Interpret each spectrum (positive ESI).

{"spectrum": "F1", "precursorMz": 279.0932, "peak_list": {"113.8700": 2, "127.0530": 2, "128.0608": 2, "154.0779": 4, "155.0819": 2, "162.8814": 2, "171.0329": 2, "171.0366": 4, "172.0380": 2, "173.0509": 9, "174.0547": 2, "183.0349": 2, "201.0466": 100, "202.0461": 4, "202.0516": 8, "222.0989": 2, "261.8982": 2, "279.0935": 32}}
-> Tentatively Triphenylphosphine oxide, O=P(c1ccccc1)(c1ccccc1)c1ccccc1 (C18H15OP, [M+H]+). This scan alone may not settle the call. Confidence 0.70. RT = 59 s CE 15.
Chance of each structure for C18H15OP [M+H]+: Triphenylphosphine oxide, O=P(c1ccccc1)(c1ccccc1)c1ccccc1 0.70 | other 0.30
Peaks: 201.0466: C12H10OP+ (C6H6 lost) | 279.0935: C18H16OP+ precursor

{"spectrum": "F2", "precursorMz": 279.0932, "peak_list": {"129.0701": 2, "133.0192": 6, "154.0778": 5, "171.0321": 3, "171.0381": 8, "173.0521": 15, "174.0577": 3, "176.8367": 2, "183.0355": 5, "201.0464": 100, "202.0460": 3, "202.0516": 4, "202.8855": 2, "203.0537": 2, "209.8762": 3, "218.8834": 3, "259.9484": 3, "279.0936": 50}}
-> Tentatively Triphenylphosphine oxide, O=P(c1ccccc1)(c1ccccc1)c1ccccc1 (C18H15OP, [M+H]+). Likely class: Benzene and substituted derivatives. This scan alone may not settle the call. Confidence 0.70. RT = 99 s CE 15.
Chance of each structure for C18H15OP [M+H]+: Triphenylphosphine oxide, O=P(c1ccccc1)(c1ccccc1)c1ccccc1 0.70 | other 0.30
Peaks: 201.0464: C12H10OP+ (C6H6 lost) | 279.0936: C18H16OP+ precursor

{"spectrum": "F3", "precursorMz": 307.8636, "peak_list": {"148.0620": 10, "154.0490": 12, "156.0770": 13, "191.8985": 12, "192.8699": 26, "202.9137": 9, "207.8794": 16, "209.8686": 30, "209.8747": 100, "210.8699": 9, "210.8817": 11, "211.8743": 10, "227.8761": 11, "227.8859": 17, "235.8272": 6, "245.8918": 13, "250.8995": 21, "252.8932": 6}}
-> No annotation. The spectrum may be mixed. RT = 105 s CE 15.

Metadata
Mass spectrometer: Waters SYNAPT G2-S
